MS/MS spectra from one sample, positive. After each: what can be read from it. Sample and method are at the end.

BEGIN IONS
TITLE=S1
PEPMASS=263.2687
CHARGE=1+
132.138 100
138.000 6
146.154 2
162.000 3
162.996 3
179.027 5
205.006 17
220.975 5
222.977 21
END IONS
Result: Ion formula probably C14H35N2O2+. Confidence 0.81. tR 78.5 min.
Annotated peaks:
  132.138: C7H18NO+ (loss of C7H17NO)

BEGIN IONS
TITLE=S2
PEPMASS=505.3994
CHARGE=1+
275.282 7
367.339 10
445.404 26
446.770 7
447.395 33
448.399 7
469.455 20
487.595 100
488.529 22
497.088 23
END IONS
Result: Ion formula probably C30H53N2O4+. This scan alone may not settle the call. Much of the strong signal is not assigned to this ion. tR 78.7 min.

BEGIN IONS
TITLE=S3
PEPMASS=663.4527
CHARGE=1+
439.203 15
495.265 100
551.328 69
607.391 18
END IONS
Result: [M+H]+ of C42H63O4P, probably Tris(2,4-di-tert-butylphenyl)phosphate, CC(C)(C)c1ccc(OP(=O)(Oc2ccc(C(C)(C)C)cc2C(C)(C)C)Oc2ccc(C(C)(C)C)cc2C(C)(C)C)c(C(C)(C)C)c1. Likely class: Organic phosphoric acids and derivatives. Confidence 0.80. tR 78.8 min.
Chance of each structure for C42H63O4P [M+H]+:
  Tris(2,4-di-tert-butylphenyl)phosphate, CC(C)(C)c1ccc(OP(=O)(Oc2ccc(C(C)(C)C)cc2C(C)(C)C)Oc2ccc(C(C)(C)C)cc2C(C)(C)C)c(C(C)(C)C)c1, p=80%
  tris(3,5-ditert-butylphenyl) phosphate, CC(C)(C)c1cc(OP(=O)(Oc2cc(C(C)(C)C)cc(C(C)(C)C)c2)Oc2cc(C(C)(C)C)cc(C(C)(C)C)c2)cc(C(C)(C)C)c1, p=4%
  not listed, p=16%
Annotated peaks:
  607.391: C38H56O4P+ (loss of C4H8)
  551.328: C34H48O4P+ (loss of C8H16)
  495.265: C30H40O4P+ (loss of C12H24)
  439.203: C26H32O4P+

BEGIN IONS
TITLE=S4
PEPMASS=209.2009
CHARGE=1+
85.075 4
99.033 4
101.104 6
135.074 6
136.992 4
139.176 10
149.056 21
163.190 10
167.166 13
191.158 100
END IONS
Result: Composition C13H25N2+; not identified further. This scan alone may not settle the call. Much of the strong signal is not assigned to this ion. tR 78.8 min.

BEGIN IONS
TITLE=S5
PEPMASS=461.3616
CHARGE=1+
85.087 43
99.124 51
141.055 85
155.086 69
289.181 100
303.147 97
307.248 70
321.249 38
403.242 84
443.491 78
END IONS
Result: Ion formula probably C29H49O4+. Much of the strong signal is not assigned to this ion. tR 78.8 min.

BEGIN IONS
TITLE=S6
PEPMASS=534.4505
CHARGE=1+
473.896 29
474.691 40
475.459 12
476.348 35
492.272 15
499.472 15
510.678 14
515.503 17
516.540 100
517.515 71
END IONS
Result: Ion formula probably C33H60NO4+. Much of the strong signal is not assigned to this ion. tR 79.1 min.

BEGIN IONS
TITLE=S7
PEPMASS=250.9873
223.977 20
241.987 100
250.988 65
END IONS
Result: Likely inorganic or metal-containing ion. This scan alone may not settle the call. Confidence 0.78. tR 79.1 min.

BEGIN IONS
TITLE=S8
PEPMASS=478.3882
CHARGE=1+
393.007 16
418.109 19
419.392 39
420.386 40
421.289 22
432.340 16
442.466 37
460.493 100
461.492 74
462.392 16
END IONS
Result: Ion formula probably C29H52NO4+. Much of the strong signal is not assigned to this ion. tR 79.2 min.

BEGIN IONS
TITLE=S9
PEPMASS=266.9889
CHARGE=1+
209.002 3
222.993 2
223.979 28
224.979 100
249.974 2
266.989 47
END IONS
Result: Likely inorganic or metal-containing ion. Confidence 0.80. tR 79.2 min.

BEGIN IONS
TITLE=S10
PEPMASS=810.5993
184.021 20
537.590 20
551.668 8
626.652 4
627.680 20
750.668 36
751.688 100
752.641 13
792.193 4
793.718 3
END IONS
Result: Ion formula probably C46H85NO8P+. Much of the strong signal is not assigned to this ion. tR 79.3 min.

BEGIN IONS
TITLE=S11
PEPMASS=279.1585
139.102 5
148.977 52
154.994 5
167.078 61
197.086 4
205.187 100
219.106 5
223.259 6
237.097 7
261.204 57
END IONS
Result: Composition C16H23O4+; not identified further. This scan alone may not settle the call. Much of the strong signal is not assigned to this ion. tR 79.4 min.

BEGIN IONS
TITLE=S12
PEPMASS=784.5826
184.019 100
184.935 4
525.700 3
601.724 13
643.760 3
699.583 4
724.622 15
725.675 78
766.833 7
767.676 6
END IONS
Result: Ion formula probably C44H83NO8P+. Much of the strong signal is not assigned to this ion. tR 79.4 min.

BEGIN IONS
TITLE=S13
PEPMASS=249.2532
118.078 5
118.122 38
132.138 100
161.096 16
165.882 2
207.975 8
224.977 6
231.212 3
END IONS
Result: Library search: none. Formula: undetermined. Small ions: 132.138 C7H18NO+, 118.122 C6H16NO+. tR 79.4 min.

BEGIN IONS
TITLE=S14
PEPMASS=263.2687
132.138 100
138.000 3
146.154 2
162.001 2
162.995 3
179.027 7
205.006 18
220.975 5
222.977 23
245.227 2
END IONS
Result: Ion formula probably C14H35N2O2+. Confidence 0.81. tR 79.5 min.
Annotated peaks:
  132.138: C7H18NO+ (loss of C7H17NO)

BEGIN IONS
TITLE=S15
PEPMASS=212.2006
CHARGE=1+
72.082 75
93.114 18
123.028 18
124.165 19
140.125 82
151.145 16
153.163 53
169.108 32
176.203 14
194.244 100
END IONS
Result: Ion formula probably C13H26NO+. This scan alone may not settle the call. Much of the strong signal is not assigned to this ion. tR 79.5 min.

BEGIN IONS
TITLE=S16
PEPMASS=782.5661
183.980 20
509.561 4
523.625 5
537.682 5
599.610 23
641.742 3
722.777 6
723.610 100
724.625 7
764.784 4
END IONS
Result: Ion formula probably C44H81NO8P+. Much of the strong signal is not assigned to this ion. tR 79.7 min.

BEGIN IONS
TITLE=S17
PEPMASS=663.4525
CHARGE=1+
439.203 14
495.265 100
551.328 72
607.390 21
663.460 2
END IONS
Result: [M+H]+ of C42H63O4P, probably Tris(2,4-di-tert-butylphenyl)phosphate, CC(C)(C)c1ccc(OP(=O)(Oc2ccc(C(C)(C)C)cc2C(C)(C)C)Oc2ccc(C(C)(C)C)cc2C(C)(C)C)c(C(C)(C)C)c1. Likely class: Organic phosphoric acids and derivatives. Confidence 0.80. tR 79.8 min.
Chance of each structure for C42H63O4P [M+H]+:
  Tris(2,4-di-tert-butylphenyl)phosphate, CC(C)(C)c1ccc(OP(=O)(Oc2ccc(C(C)(C)C)cc2C(C)(C)C)Oc2ccc(C(C)(C)C)cc2C(C)(C)C)c(C(C)(C)C)c1, p=80%
  tris(3,5-ditert-butylphenyl) phosphate, CC(C)(C)c1cc(OP(=O)(Oc2cc(C(C)(C)C)cc(C(C)(C)C)c2)Oc2cc(C(C)(C)C)cc(C(C)(C)C)c2)cc(C(C)(C)C)c1, p=4%
  not listed, p=16%
Annotated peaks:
  663.460: C42H64O4P+ precursor
  607.390: C38H56O4P+ (loss of C4H8)
  551.328: C34H48O4P+ (loss of C8H16)
  495.265: C30H40O4P+ (loss of C12H24)
  439.203: C26H32O4P+

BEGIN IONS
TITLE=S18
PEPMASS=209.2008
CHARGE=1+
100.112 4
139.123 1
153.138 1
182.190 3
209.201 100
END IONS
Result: Likely formula C13H24N2 ([M+H]+, ion C13H25N2+). Confidence 0.82. tR 79.8 min.
Annotated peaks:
  209.201: C13H25N2+ precursor
  182.190: C12H24N+ (loss of HCN)
  153.138: C9H17N2+ (loss of C4H8)
  139.123: C8H15N2+ (loss of C5H10)
  100.112: C6H14N+ (loss of C7H11N)

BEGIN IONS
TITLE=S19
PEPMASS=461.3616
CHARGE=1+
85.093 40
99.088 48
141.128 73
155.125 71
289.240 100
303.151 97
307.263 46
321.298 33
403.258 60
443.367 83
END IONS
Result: Composition C29H49O4+; not identified further. This scan alone may not settle the call. Much of the strong signal is not assigned to this ion. tR 79.9 min.

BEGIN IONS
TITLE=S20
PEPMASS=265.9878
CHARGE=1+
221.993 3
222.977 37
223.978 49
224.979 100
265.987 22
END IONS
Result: Likely inorganic or metal-containing ion. Confidence 0.80. tR 80.0 min.

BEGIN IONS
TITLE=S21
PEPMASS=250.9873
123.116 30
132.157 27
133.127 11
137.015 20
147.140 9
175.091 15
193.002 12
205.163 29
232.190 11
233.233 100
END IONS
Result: Likely inorganic or metal-containing ion. This scan alone may not settle the call. Confidence 0.78. tR 80.2 min.

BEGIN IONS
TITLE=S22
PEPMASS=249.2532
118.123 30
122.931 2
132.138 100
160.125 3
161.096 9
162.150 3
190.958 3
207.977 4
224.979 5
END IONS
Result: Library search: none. Formula: undetermined. Small ions: 132.138 C7H18NO+, 118.123 C6H16NO+. tR 80.4 min.

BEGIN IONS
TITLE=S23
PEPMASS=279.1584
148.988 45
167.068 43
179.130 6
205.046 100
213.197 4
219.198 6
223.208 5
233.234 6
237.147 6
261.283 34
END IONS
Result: Composition C16H23O4+; not identified further. This scan alone may not settle the call. Much of the strong signal is not assigned to this ion. tR 80.4 min.

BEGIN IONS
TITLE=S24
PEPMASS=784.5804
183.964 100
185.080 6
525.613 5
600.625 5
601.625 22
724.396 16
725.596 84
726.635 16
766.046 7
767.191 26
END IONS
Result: Ion formula probably C44H83NO8P+. This scan alone may not settle the call. tR 80.5 min.

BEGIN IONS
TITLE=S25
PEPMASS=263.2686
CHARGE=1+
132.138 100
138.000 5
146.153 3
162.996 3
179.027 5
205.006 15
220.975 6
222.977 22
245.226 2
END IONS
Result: Ion formula probably C14H35N2O2+. Confidence 0.81. tR 80.5 min.
Annotated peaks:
  132.138: C7H18NO+ (loss of C7H17NO)

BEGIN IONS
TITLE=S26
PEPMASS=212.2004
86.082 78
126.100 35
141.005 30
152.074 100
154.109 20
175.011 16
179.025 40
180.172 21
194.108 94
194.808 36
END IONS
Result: Ion formula probably C13H26NO+. Much of the strong signal is not assigned to this ion. tR 80.6 min.

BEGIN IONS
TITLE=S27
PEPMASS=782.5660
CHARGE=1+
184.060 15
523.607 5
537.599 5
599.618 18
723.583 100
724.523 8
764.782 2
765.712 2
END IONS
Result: Ion formula probably C44H81NO8P+. This scan alone may not settle the call. tR 80.7 min.

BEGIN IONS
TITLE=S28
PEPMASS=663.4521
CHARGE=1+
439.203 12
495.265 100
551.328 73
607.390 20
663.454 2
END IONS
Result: [M+H]+ of C42H63O4P, probably Tris(2,4-di-tert-butylphenyl)phosphate, CC(C)(C)c1ccc(OP(=O)(Oc2ccc(C(C)(C)C)cc2C(C)(C)C)Oc2ccc(C(C)(C)C)cc2C(C)(C)C)c(C(C)(C)C)c1. Likely class: Organic phosphoric acids and derivatives. Confidence 0.80. tR 80.8 min.
Chance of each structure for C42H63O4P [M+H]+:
  Tris(2,4-di-tert-butylphenyl)phosphate, CC(C)(C)c1ccc(OP(=O)(Oc2ccc(C(C)(C)C)cc2C(C)(C)C)Oc2ccc(C(C)(C)C)cc2C(C)(C)C)c(C(C)(C)C)c1, p=80%
  tris(3,5-ditert-butylphenyl) phosphate, CC(C)(C)c1cc(OP(=O)(Oc2cc(C(C)(C)C)cc(C(C)(C)C)c2)Oc2cc(C(C)(C)C)cc(C(C)(C)C)c2)cc(C(C)(C)C)c1, p=4%
  not listed, p=16%
Annotated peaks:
  663.454: C42H64O4P+ precursor
  607.390: C38H56O4P+ (loss of C4H8)
  551.328: C34H48O4P+ (loss of C8H16)
  495.265: C30H40O4P+ (loss of C12H24)
  439.203: C26H32O4P+

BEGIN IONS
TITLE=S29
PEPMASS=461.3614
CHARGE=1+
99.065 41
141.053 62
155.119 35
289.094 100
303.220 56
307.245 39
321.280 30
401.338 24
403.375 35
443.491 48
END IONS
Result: Ion formula probably C29H49O4+. This scan alone may not settle the call. Much of the strong signal is not assigned to this ion. tR 80.9 min.

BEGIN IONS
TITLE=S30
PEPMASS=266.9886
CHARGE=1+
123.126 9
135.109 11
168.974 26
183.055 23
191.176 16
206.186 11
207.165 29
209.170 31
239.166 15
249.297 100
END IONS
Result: Likely inorganic or metal-containing ion. This scan alone may not settle the call. Confidence 0.78. tR 81.0 min.

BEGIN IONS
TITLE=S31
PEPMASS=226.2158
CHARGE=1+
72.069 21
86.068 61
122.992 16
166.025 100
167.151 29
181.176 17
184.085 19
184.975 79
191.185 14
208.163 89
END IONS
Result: Ion formula probably C14H28NO+. Another ion of the same compound would help confirm this. Much of the strong signal is not assigned to this ion. tR 81.0 min.

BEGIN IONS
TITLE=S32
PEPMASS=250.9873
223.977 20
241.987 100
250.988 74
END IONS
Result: Likely inorganic or metal-containing ion. Confidence 0.80. tR 81.2 min.

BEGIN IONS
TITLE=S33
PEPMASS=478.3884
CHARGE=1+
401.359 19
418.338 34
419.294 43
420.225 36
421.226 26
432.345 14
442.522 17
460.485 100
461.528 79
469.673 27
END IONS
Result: Ion formula probably C29H52NO4+. Much of the strong signal is not assigned to this ion. tR 81.3 min.

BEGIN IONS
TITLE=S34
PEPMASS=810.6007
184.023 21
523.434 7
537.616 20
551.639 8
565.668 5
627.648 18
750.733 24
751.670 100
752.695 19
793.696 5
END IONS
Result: Ion formula probably C46H85NO8P+. This scan alone may not settle the call. Much of the strong signal is not assigned to this ion. tR 81.4 min.

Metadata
Sample origin: Papio anubis
MS platform: LTQ Orbitrap Velos (Thermo Scientific)
Study design: Study of how moderate maternal nutrient restriction causing intrauterine growth restriction affects fetal baboon cardiac tissue. Lipidomics of fetal heart tissue was done, with fetuses from control-fed or 70% diet-restricted mothers.
Material: fetal cardiac tissue
Title: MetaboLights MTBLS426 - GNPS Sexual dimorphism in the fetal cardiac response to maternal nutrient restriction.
Tags: Papio anubis
